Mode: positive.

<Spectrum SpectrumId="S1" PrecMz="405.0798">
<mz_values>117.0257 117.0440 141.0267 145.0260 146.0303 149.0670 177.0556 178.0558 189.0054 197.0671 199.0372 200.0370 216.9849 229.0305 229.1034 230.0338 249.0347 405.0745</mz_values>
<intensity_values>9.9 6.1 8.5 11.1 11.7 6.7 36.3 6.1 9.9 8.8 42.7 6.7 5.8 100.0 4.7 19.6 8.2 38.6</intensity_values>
<assignment>"" "" "" "C7H6NaO2+" "" "" "C10H9O3+" "" "" "" "" "" "" "C7H10NaO7+" "" "" "C10H10NaO6+" "C17H18NaO10+ precursor"</assignment>
</Spectrum>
Ion C17H18NaO10+, likely [M+Na]+ of C17H18O10; structure open. A better scan would help confirm this. tR 3.1 min.
Candidates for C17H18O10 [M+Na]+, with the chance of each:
COC(=O)C(O)C1OC(=O)C(O)C1OC(=O)C=Cc1ccc(O)c(OC)c1 (0.09)
COC(=O)C(CC(=O)O)C(OC(=O)C=Cc1ccc(O)c(OC)c1)C(=O)O (in silico) (0.07)
other (0.84)

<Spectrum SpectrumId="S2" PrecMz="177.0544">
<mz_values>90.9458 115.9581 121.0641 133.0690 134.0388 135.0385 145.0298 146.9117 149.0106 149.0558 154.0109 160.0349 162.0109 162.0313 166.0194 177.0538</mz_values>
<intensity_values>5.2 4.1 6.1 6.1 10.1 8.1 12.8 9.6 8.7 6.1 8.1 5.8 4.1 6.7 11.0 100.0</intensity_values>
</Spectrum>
Tentative composition C10H9O3+. tR 3.4 min.

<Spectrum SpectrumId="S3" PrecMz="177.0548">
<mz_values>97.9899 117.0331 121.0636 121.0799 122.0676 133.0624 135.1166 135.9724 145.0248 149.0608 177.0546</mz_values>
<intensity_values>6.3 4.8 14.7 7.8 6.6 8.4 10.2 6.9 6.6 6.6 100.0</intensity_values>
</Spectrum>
Tentatively herniarin, COc1ccc2ccc(=O)oc2c1 or a related isomer (C10H8O3, [M+H]+). tR 3.4 min.

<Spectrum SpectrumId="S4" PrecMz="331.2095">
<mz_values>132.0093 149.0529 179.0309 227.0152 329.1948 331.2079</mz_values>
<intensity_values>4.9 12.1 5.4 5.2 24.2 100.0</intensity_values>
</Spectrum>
Tentative composition C15H32NaO6+. This ion alone may not settle the call. tR 3.1 min.

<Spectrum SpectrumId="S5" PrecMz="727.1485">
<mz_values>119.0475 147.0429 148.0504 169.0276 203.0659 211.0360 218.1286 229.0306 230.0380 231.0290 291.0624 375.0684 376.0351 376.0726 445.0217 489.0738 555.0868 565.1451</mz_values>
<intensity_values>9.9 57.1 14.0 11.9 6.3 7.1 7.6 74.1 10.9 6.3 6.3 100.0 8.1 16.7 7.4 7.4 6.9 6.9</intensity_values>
<assignment>"" "C9H7O2+" "" "" "C10H12NaO3+" "C11H8NaO3+" "" "C7H10NaO7+" "" "C12H7O5+" "" "" "" "" "" "" "C30H19O11+" ""</assignment>
</Spectrum>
Tentative composition C32H32NaO18+. tR 3.0 min.

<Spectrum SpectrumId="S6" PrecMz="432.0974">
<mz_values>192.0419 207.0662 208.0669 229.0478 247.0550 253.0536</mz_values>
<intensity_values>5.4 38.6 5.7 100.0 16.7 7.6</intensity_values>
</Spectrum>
Unassigned. tR 4.2 min.

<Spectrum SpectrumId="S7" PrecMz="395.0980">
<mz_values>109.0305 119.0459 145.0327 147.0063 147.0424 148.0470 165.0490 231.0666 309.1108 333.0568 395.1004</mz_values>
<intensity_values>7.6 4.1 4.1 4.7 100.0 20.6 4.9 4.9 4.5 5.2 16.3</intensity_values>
<assignment>"" "" "" "" "C9H7O2+" "" "" "" "" "C16H13O8+ (loss of C2H6O2)" "C18H19O10+ precursor"</assignment>
</Spectrum>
Ion C18H19O10+, likely [M+H-H2O]+ of C18H20O11; structure open. A better scan would help confirm this. tR 3.1 min.

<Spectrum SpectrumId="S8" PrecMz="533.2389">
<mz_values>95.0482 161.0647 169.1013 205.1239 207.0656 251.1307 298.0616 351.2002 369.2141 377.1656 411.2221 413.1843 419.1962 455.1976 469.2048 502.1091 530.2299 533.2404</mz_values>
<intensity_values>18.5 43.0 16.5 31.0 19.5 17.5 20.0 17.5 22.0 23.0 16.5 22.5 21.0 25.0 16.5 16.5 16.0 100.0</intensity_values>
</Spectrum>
Tentative composition C28H37O10+. A better scan would help confirm this. tR 3.6 min.

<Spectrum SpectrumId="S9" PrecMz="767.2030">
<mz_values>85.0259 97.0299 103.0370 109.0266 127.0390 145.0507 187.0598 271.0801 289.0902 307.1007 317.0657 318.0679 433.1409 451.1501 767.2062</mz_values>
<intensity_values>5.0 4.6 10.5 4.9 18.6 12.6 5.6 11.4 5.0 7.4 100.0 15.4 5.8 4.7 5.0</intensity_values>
<assignment>"" "" "" "" "C6H7O3+" "" "C8H11O5+" "C12H15O7+" "C12H17O8+" "C12H19O9+" "C16H13O7+" "" "" "" "C34H39O20+ precursor"</assignment>
</Spectrum>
Ion C34H39O20+, likely [M+H]+ of C34H38O20; structure open. tR 3.3 min.
Candidates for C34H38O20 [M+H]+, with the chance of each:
COc1cc(-c2oc3cc(O)cc(O)c3c(=O)c2OC2OC(COC(=O)CC(C)(O)CC(=O)O)C(O)C(O)C2OC2OC(C)C(=O)C(O)C2O)ccc1O (in silico) (0.11)
other (0.89)

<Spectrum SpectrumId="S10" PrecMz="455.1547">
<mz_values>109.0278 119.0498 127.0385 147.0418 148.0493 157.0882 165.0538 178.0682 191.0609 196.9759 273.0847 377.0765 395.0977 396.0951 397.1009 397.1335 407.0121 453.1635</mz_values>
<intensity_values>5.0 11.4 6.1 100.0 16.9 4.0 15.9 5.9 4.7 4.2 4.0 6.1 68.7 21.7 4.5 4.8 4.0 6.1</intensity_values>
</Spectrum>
Tentative composition C21H27O11+. A better scan would help confirm this. Some main peaks are unassigned, so the spectrum may be mixed. tR 3.0 min.

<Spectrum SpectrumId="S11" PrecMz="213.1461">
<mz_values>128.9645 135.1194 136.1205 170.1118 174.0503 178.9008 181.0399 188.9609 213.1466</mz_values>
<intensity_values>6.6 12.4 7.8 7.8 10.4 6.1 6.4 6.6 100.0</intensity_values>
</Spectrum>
Tentative composition C10H22NaO3+. This ion alone may not settle the call. tR 3.9 min.

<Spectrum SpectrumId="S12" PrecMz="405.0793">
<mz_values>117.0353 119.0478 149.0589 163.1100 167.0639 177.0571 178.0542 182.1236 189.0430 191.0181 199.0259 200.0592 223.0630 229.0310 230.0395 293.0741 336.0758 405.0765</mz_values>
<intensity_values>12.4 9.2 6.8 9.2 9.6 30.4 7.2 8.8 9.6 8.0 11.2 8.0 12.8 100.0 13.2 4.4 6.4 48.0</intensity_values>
<assignment>"" "" "C9H9O2+" "" "" "" "" "" "" "C6H7O7+" "" "" "" "C7H10NaO7+" "" "" "" "C17H18NaO10+ precursor"</assignment>
</Spectrum>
Ion C17H18NaO10+, likely [M+Na]+ of C17H18O10; structure open. A better scan would help confirm this. tR 3.1 min.
Candidates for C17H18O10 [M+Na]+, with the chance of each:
COC(=O)C(O)C1OC(=O)C(O)C1OC(=O)C=Cc1ccc(O)c(OC)c1 (0.19)
COC(=O)C(CC(=O)O)C(OC(=O)C=Cc1ccc(O)c(OC)c1)C(=O)O (in silico) (0.08)
COC(=O)C(OC(=O)C=Cc1ccc(O)c(OC)c1)C(CC(=O)O)C(=O)O (in silico) (0.03)
other (0.70)

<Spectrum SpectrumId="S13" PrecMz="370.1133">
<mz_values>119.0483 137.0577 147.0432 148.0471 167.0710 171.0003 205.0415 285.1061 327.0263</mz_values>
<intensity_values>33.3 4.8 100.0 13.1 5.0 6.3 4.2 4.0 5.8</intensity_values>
<assignment>"C8H7O+" "" "C9H7O2+" "" "C9H11O3+" "" "" "" ""</assignment>
</Spectrum>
Ion C16H20NO9+, likely [M+NH4]+ of C16H16O9; structure open. tR 3.0 min.
Candidates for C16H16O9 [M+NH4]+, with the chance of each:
COC(=O)CC(C(=O)O)C(OC(=O)C=Cc1ccc(O)cc1)C(=O)O (0.13)
COC(=O)C(CC(=O)O)C(OC(=O)C=Cc1ccc(O)cc1)C(=O)O (in silico) (0.05)
other (0.82)

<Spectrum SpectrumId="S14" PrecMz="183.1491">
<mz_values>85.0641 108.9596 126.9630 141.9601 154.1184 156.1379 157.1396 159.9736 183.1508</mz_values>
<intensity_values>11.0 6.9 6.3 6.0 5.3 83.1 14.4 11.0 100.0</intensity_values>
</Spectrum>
Precursor loses HCN to 156.1379. Formula candidates: C10H19N2O+ (score 0.19, explains 42%). tR 2.9 min.

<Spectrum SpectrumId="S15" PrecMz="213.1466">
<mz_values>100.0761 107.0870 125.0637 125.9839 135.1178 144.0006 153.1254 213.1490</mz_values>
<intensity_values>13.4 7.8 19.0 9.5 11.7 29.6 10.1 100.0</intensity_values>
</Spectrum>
Tentative composition C12H21O3+. A better scan would help confirm this. tR 4.0 min.

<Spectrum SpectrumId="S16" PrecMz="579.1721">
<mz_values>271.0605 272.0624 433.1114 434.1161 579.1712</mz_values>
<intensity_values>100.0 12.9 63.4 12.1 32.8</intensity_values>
<assignment>"C15H11O5+" "" "C21H21O10+" "" "C27H31O14+ precursor"</assignment>
</Spectrum>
Tentatively Isorhoifolin, CC1OC(OCC2OC(Oc3cc(O)c4c(=O)cc(-c5ccc(O)cc5)oc4c3)C(O)C(O)C2O)C(O)C(O)C1O or a related isomer (C27H30O14, [M+H]+). tR 2.7 min.
Candidates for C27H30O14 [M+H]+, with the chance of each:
Isorhoifolin, CC1OC(OCC2OC(Oc3cc(O)c4c(=O)cc(-c5ccc(O)cc5)oc4c3)C(O)C(O)C2O)C(O)C(O)C1O (0.68)
other (0.32)

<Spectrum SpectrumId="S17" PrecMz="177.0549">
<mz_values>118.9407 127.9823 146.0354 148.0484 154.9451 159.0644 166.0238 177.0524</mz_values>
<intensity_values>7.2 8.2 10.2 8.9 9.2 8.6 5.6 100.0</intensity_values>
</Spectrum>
The ion is C10H9O3+. A better scan would help confirm this. tR 3.4 min.

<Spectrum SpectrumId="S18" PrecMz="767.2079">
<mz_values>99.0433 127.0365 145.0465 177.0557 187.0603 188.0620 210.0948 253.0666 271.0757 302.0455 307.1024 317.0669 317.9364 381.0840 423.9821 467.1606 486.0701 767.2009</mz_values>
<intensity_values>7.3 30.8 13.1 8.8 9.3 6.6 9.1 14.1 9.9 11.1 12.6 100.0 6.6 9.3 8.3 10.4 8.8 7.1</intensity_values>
<assignment>"C5H7O2+" "" "" "" "C8H11O5+" "" "" "" "C19H11O2+" "" "C12H19O9+" "C16H13O7+" "" "C10H21O15+" "" "" "" "C34H39O20+ precursor"</assignment>
</Spectrum>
Ion C34H39O20+, likely [M+H]+ of C34H38O20; structure open. A better scan would help confirm this. tR 3.3 min.
Candidates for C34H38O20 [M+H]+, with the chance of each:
COc1cc(-c2oc3cc(O)cc(O)c3c(=O)c2OC2OC(COC(=O)CC(C)(O)CC(=O)O)C(O)C(O)C2OC2OC(C)C(=O)C(O)C2O)ccc1O (in silico) (0.10)
other (0.90)

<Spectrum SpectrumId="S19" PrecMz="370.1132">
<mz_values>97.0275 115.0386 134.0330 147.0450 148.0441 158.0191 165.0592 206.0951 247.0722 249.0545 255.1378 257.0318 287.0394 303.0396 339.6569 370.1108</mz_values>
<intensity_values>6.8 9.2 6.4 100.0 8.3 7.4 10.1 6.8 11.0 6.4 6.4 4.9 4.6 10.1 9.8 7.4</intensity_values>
<assignment>"C5H5O2+" "C5H7O3+" "" "C9H7O2+" "" "" "" "C15H12N+" "" "" "" "" "C11H11O9+ (loss of C5H9N)" "" "" "C16H20NO9+ precursor"</assignment>
</Spectrum>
Ion C16H20NO9+, likely [M+NH4]+ of C16H16O9; structure open. A better scan would help confirm this. tR 3.0 min.
Candidates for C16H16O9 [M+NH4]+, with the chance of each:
COC(=O)CC(C(=O)O)C(OC(=O)C=Cc1ccc(O)cc1)C(=O)O (0.10)
COC(=O)C(CC(=O)O)C(OC(=O)C=Cc1ccc(O)cc1)C(=O)O (in silico) (0.03)
other (0.87)

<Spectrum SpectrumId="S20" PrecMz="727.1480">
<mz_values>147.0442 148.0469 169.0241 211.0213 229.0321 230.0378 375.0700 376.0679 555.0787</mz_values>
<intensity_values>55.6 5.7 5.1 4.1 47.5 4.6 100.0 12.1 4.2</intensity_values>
<assignment>"C9H7O2+" "" "C9H6NaO2+" "C7H8NaO6+" "" "" "" "" "C26H19O14+"</assignment>
</Spectrum>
Tentative composition C32H32NaO18+. tR 2.9 min.

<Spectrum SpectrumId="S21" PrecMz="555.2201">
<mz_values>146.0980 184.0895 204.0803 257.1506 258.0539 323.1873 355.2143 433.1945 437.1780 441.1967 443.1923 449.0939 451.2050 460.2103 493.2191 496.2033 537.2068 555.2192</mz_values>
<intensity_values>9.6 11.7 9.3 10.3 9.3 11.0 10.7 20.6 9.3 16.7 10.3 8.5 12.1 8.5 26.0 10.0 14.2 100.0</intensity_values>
<assignment>"" "" "" "C15H22NaO2+" "" "" "" "C25H30NaO5+" "" "" "C21H31O10+" "" "C25H32NaO6+" "" "C27H34NaO7+ (loss of CH2O3)" "" "C28H34NaO9+ (loss of H2O)" "C28H36NaO10+ precursor"</assignment>
</Spectrum>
Tentative composition C28H36NaO10+. tR 3.5 min.

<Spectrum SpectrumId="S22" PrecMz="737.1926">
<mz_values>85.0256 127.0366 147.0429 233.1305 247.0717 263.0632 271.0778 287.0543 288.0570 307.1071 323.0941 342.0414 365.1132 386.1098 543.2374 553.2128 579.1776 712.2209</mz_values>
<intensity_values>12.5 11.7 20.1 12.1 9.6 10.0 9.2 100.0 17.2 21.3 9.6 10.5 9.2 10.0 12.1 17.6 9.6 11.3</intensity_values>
<assignment>"" "" "C9H7O2+" "C18H17+" "" "" "" "C15H11O6+" "" "" "C12H19O10+" "" "C25H17O3+" "" "" "" "" ""</assignment>
</Spectrum>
Tentative composition C33H37O19+. tR 3.3 min.

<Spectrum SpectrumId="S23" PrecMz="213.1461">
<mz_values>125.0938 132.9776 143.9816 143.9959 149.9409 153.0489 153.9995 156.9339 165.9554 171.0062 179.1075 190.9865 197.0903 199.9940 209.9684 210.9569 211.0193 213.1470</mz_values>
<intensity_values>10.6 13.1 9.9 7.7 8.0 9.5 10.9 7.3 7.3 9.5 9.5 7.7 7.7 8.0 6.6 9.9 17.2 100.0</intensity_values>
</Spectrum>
The ion is C10H22NaO3+. This ion alone may not settle the call. tR 3.8 min.

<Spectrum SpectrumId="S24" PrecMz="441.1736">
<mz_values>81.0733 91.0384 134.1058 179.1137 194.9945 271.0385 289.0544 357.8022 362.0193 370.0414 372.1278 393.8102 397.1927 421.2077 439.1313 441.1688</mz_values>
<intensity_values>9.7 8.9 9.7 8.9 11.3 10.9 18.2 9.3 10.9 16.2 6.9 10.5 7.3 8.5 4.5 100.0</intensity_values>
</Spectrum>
Tentative composition C19H30NaO10+. A better scan would help confirm this. tR 2.6 min.

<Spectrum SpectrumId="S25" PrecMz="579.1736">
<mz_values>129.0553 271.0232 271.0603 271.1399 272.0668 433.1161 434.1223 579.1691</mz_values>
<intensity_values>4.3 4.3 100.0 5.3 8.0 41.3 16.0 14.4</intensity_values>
<assignment>"C6H9O3+" "" "C15H11O5+" "" "" "" "" "C27H31O14+ precursor"</assignment>
</Spectrum>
Tentatively Isorhoifolin, CC1OC(OCC2OC(Oc3cc(O)c4c(=O)cc(-c5ccc(O)cc5)oc4c3)C(O)C(O)C2O)C(O)C(O)C1O or a related isomer (C27H30O14, [M+H]+). tR 2.7 min.
Candidates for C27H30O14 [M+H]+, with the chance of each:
Isorhoifolin, CC1OC(OCC2OC(Oc3cc(O)c4c(=O)cc(-c5ccc(O)cc5)oc4c3)C(O)C(O)C2O)C(O)C(O)C1O (0.65)
other (0.35)

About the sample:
Species: Citrus medica
Acquired on: maXis 4G
Study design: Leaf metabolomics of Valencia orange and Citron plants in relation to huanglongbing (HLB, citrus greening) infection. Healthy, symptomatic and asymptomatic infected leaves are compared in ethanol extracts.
Material: leaf
Extract: ethanol
Strain: Citron
Study: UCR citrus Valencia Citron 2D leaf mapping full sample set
